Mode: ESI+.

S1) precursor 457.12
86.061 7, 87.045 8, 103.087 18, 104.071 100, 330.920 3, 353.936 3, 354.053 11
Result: Small ions: 104.071 C4H10NO2+, 103.087 C4H11N2O+, 87.045 C4H7O2+, 86.061 C4H8NO+. No formula scored well. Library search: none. RT = 11.8 min

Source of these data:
Sample origin: Avena barbata
MS platform: Q Exactive
Preparation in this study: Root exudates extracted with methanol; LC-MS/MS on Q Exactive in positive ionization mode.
Material: root exudate
Time: 9 weeks
Setting: hydroponic culture
Method: positive mode, MS/MS, Q Exactive
Extract: methanol
Data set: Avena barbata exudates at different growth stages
